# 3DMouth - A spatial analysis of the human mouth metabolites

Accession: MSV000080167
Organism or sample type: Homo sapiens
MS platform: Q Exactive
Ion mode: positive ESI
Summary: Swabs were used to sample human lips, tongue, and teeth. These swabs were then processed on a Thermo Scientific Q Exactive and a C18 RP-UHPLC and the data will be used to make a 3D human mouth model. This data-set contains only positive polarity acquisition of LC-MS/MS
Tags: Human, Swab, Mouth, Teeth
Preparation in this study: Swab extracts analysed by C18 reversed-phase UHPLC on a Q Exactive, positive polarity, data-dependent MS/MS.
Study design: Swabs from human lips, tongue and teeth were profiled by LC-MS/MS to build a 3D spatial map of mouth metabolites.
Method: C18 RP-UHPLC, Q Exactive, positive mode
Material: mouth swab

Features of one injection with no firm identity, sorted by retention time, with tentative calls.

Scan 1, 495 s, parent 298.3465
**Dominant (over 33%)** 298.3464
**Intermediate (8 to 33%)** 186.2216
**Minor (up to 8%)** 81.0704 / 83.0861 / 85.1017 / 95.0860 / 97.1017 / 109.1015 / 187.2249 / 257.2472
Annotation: Tentative composition C20H44N+.
Peak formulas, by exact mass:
298.3464 precursor
186.2216 C12H28N+
97.1017 C7H13+
85.1017 C6H13+
83.0861 C6H11+

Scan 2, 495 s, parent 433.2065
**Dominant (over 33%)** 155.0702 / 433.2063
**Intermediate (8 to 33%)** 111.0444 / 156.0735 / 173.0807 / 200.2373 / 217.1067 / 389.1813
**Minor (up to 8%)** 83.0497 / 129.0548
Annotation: [M+H]+ of C20H32O10; best candidate, uncertain: 1,4,7,14,17,20-hexaoxacyclohexacosane-8,13,21,26-tetrone, O=C1CCCCC(=O)OCCOCCOC(=O)CCCCC(=O)OCCOCCO1. Likely class: Carboxylic acids and derivatives.
Structure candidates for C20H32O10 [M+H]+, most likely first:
1,4,7,14,17,20-hexaoxacyclohexacosane-8,13,21,26-tetrone, O=C1CCCCC(=O)OCCOCCOC(=O)CCCCC(=O)OCCOCCO1: 66%
other: 34%
Peak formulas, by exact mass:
433.2063 precursor
389.1813 C18H29O9+ (C2H4O lost)
217.1067 C10H17O5+
173.0807 C8H13O4+
155.0702 C8H11O3+
129.0548 C6H9O3+
111.0444 C6H7O2+
83.0497 C5H7O+

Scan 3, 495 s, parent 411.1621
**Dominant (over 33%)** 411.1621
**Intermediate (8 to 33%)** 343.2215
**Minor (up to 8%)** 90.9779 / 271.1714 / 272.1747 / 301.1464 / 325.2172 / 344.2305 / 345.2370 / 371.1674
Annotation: Tentative composition C18H28NaO9+. This ion alone may not settle the call.

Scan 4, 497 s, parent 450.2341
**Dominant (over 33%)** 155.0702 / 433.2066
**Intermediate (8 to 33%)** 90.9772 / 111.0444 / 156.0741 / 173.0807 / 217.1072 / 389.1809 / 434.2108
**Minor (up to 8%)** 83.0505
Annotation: Likely 1,4,7,14,17,20-hexaoxacyclohexacosane-8,13,21,26-tetrone, O=C1CCCCC(=O)OCCOCCOC(=O)CCCCC(=O)OCCOCCO1 (C20H32O10, [M+NH4]+).
Structure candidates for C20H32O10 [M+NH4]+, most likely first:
1,4,7,14,17,20-hexaoxacyclohexacosane-8,13,21,26-tetrone, O=C1CCCCC(=O)OCCOCCOC(=O)CCCCC(=O)OCCOCCO1: 74%
other: 26%
Peak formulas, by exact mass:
433.2066 C20H33O10+ (NH3 lost)
389.1809 C18H29O9+ (C2H7NO lost)
217.1072 C10H17O5+
173.0807 C8H13O4+
155.0702 C8H11O3+
111.0444 C6H7O2+
83.0505 C5H7O+

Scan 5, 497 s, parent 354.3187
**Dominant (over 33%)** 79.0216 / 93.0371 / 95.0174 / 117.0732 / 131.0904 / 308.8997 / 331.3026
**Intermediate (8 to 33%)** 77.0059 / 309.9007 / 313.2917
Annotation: No confident match or formula.

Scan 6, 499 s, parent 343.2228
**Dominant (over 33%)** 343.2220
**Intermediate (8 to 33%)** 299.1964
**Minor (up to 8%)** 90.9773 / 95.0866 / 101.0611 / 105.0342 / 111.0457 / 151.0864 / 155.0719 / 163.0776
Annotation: Small ions: 111.0457 C6H7O2+, 101.0611 C5H9O2+, 95.0866 C7H11+. Ranked ion formulas (unconfirmed): C17H31N2O5+ (score 0.27, explains 78%).

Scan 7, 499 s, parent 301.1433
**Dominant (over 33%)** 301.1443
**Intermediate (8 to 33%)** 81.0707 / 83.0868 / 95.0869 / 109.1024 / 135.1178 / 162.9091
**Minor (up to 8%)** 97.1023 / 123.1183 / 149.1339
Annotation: Tentative composition C18H21O4+. A better scan would help confirm this.
Peak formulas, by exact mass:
301.1443 precursor
149.1339 C11H17+
135.1178 C10H15+
123.1183 C9H15+
109.1024 C8H13+
97.1023 C7H13+
95.0869 C7H11+
83.0868 C6H11+
81.0707 C6H9+

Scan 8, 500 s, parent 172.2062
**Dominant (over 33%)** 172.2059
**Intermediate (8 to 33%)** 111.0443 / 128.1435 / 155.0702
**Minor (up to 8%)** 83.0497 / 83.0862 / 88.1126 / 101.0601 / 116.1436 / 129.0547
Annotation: Tentative composition C11H26N+. A better scan would help confirm this.

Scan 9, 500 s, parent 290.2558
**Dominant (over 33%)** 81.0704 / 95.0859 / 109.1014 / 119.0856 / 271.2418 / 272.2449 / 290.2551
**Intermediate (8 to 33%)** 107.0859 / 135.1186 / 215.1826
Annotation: C20H33O+; most likely C20H32O as [M+H]+. No structure assigned. The selected precursor is its M+1 isotope peak.

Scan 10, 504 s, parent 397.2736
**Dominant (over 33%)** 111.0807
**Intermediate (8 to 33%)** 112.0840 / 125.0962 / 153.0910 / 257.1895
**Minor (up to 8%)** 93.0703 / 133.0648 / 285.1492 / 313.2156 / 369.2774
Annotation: Ranked ion formulas (unconfirmed): C26H37O3+ (score 0.83, explains 73%). Under C26H37O3+: fragment formulas: 313.2156 C21H29O2+, 285.1492 C18H21O3+, 257.1895 C18H25O+, 153.0910 C9H13O2+, 133.0648 C9H9O+, 125.0962 C8H13O+, 111.0807 C7H11O+.

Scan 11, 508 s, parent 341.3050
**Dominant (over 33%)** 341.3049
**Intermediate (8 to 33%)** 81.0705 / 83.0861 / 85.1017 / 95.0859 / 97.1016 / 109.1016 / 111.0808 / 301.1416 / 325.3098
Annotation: Probably MG 18:0, C21H42O4, as [M+H-H2O]+.
Peak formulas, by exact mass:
341.3049 precursor
111.0808 C7H11O+
109.1016 C8H13+
97.1016 C7H13+
95.0859 C7H11+
85.1017 C6H13+
83.0861 C6H11+
81.0705 C6H9+

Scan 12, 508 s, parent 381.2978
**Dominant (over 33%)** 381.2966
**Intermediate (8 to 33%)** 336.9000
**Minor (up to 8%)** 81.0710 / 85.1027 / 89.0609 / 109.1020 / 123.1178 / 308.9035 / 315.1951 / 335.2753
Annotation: Tentative composition C21H42NaO4+. A better scan would help confirm this.

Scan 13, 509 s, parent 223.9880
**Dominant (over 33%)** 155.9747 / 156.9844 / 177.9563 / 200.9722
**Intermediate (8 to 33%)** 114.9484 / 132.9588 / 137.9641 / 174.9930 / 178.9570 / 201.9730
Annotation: Likely inorganic or metal-containing ion.

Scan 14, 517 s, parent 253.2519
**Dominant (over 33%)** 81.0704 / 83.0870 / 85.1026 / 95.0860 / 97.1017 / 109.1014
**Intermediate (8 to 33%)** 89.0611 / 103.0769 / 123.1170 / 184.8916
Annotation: Tentative composition C17H33O+. A better scan would help confirm this.
Structure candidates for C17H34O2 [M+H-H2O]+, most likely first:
5-hydroxyheptadecan-2-one, CCCCCCCCCCCCC(O)CCC(C)=O: 13%
2-hydroxyheptadecan-4-one, CCCCCCCCCCCCCC(=O)CC(C)O: 4%
other: 83%
Peak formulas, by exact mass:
123.1170 C9H15+
109.1014 C8H13+
97.1017 C7H13+
95.0860 C7H11+
85.1026 C6H13+
83.0870 C6H11+
81.0704 C6H9+

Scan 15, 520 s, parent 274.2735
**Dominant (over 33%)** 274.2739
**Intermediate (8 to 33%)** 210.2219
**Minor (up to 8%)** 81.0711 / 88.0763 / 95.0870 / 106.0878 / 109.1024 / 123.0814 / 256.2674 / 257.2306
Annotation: Tentative composition C16H36NO2+.
Structure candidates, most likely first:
Palmitic acid, CCCCCCCCCCCCCCCC(=O)O as [M+NH4]+: 26%
Lauryldiethanolamine, CCCCCCCCCCCCN(CCO)CCO as [M+H]+: 5%
other: 69%
Peak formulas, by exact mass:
274.2739 precursor
210.2219 C14H28N+ (C2H8O2 lost)
109.1024 C8H13+
106.0878 C4H12NO2+
95.0870 C7H11+
88.0763 C4H10NO+
81.0711 C6H9+

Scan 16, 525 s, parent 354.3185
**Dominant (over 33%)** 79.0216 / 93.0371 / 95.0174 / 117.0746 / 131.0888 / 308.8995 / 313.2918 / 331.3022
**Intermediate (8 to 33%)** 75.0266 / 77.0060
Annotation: No annotation.

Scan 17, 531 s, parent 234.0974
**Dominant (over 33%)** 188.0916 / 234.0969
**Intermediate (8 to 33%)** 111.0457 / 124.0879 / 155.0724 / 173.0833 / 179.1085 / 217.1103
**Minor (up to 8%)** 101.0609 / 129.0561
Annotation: C9H16NO6+; most likely C9H15NO6 as [M+H]+. No structure assigned.
Peak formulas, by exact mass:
234.0969 precursor
188.0916 C8H14NO4+ (CH2O2 lost)
129.0561 C6H9O3+
111.0457 C6H7O2+
101.0609 C5H9O2+

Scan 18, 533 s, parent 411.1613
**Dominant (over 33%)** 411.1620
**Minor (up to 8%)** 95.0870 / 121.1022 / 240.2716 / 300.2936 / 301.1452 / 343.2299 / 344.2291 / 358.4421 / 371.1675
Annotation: Tentative composition C18H28NaO9+. This ion alone may not settle the call.

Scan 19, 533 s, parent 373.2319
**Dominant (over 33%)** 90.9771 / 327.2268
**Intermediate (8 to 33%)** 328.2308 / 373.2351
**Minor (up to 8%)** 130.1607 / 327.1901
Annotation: Precursor loses CH2O2 to 327.2268. Small ions: 130.1607 C8H20N+.

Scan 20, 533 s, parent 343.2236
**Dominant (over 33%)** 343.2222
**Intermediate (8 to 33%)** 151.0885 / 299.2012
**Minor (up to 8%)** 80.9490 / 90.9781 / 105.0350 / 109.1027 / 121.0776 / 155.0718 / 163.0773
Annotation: Small ions: 109.1027 C8H13+.

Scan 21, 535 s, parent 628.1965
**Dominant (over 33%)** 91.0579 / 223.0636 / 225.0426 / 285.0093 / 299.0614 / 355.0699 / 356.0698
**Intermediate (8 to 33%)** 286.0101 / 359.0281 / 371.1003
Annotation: Likely siloxane background ion.

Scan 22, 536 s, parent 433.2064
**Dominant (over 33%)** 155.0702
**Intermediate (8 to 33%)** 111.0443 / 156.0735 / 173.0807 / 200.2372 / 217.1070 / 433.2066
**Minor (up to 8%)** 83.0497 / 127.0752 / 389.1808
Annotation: [M+H]+ of C20H32O10; best candidate, uncertain: 1,4,7,14,17,20-hexaoxacyclohexacosane-8,13,21,26-tetrone, O=C1CCCCC(=O)OCCOCCOC(=O)CCCCC(=O)OCCOCCO1.
Structure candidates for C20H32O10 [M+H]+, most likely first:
1,4,7,14,17,20-hexaoxacyclohexacosane-8,13,21,26-tetrone, O=C1CCCCC(=O)OCCOCCOC(=O)CCCCC(=O)OCCOCCO1: 66%
other: 34%
Peak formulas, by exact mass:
433.2066 precursor
389.1808 C18H29O9+ (C2H4O lost)
217.1070 C10H17O5+
173.0807 C8H13O4+
155.0702 C8H11O3+
127.0752 C7H11O2+
111.0443 C6H7O2+
83.0497 C5H7O+

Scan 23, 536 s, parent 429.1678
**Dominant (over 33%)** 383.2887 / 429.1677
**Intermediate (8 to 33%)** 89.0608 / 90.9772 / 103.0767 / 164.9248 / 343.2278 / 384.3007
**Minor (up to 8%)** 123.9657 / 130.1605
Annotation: Small ions: 130.1605 C8H20N+, 103.0767 C5H11O2+, 89.0608 C4H9O2+. Possible markers: 89.0608 (polyethylene glycol unit).

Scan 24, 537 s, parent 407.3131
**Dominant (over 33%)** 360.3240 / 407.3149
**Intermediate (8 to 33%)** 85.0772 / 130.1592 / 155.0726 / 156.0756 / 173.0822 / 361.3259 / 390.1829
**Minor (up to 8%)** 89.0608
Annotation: Small ions: 130.1592 C8H20N+, 89.0608 C4H9O2+, 85.0772 C4H9N2+. Possible markers: 89.0608 (polyethylene glycol unit).

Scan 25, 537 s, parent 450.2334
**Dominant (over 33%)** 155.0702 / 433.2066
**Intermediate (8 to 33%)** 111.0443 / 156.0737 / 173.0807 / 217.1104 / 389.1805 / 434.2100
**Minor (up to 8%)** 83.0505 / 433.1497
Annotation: Likely 1,4,7,14,17,20-hexaoxacyclohexacosane-8,13,21,26-tetrone, O=C1CCCCC(=O)OCCOCCOC(=O)CCCCC(=O)OCCOCCO1 (C20H32O10, [M+NH4]+). Likely class: Carboxylic acids and derivatives.
Structure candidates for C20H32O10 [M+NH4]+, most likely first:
1,4,7,14,17,20-hexaoxacyclohexacosane-8,13,21,26-tetrone, O=C1CCCCC(=O)OCCOCCOC(=O)CCCCC(=O)OCCOCCO1: 74%
other: 26%
Peak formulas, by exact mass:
433.2066 C20H33O10+ (NH3 lost)
389.1805 C18H29O9+ (C2H7NO lost)
217.1104 C13H15NO2+•
173.0807 C8H13O4+
155.0702 C8H11O3+
111.0443 C6H7O2+

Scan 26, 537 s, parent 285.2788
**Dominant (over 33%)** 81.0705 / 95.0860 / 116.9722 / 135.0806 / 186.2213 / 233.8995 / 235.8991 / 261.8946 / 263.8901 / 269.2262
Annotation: C18H37O2+; most likely C18H36O2 as [M+H]+. No structure assigned.

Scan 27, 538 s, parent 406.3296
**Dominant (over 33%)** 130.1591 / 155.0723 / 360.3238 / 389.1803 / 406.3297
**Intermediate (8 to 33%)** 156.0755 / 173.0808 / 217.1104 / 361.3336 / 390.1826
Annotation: Tentative composition C23H45NNaO3+. This ion alone may not settle the call.
Peak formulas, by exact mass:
406.3297 precursor
360.3238 C22H43NNaO+ (CH2O2 lost)
130.1591 C8H20N+

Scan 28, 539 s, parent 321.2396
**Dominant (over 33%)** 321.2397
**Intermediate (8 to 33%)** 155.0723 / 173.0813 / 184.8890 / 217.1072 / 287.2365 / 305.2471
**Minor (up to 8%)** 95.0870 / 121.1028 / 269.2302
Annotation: Tentative composition C18H34NaO3+. A better scan would help confirm this.

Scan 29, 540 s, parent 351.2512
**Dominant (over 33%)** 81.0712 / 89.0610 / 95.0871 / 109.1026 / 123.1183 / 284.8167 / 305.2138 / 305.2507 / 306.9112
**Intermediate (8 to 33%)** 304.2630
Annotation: Small ions: 123.1183 C9H15+, 109.1026 C8H13+, 95.0871 C7H11+, 89.0610 C4H9O2+, 81.0712 C6H9+. Possible markers: 89.0610 (polyethylene glycol unit).

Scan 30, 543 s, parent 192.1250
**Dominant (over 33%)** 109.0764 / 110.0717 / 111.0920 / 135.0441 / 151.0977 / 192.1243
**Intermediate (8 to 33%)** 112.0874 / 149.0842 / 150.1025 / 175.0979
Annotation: Ion formula C9H14N5+; adduct and structure open.
Peak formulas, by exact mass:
192.1243 precursor
175.0979 C9H11N4+ (NH3 lost)
151.0977 C7H11N4+ (C2H3N lost)
150.1025 C8H12N3+ (CH2N2 lost)
112.0874 C5H10N3+ (C4H4N2 lost)
111.0920 C6H11N2+ (C3H3N3 lost)
110.0717 C5H8N3+ (C4H6N2 lost)
109.0764 C6H9N2+ (C3H5N3 lost)

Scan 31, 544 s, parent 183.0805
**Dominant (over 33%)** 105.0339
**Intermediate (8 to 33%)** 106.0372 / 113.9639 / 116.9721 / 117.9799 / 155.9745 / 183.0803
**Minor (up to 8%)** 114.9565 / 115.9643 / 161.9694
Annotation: Likely Benzophenone, O=C(c1ccccc1)c1ccccc1 (C13H10O, [M+H]+).
Structure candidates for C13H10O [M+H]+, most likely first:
Benzophenone, O=C(c1ccccc1)c1ccccc1: 78%
other: 22%
Peak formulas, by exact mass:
183.0803 precursor
105.0339 C7H5O+ benzoyl

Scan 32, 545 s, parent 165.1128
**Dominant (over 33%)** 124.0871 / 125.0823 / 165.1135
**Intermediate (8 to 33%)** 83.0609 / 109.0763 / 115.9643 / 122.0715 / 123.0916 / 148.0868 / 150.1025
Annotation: Tentative composition C8H13N4+.
Structure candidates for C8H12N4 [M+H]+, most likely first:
Pyrimidinylpiperazine, c1cnc(N2CCNCC2)nc1: 10%
other: 90%
Peak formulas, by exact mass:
165.1135 precursor
148.0868 C8H10N3+ (NH3 lost)
125.0823 C5H9N4+ (C3H4 lost)
124.0871 C6H10N3+ (C2H3N lost)
123.0916 C7H11N2+ (CH2N2 lost)
122.0715 C6H8N3+ (C2H5N lost)
109.0763 C6H9N2+ (C2H4N2 lost)
83.0609 C4H7N2+ (C4H6N2 lost)

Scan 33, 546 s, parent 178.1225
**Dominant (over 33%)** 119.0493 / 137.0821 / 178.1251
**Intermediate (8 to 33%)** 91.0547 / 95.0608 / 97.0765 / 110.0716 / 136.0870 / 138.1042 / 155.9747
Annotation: Precursor loses C3H9N to 119.0493. Small ions: 136.0870 C7H10N3+, 91.0547 C7H7+. Possible markers: 91.0547 (benzyl or tropylium).

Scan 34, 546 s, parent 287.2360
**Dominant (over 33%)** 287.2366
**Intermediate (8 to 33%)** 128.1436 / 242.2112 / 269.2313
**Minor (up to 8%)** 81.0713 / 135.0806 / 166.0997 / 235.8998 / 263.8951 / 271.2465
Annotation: Ion formula C20H31O+; adduct and structure open. A better scan would help confirm this.
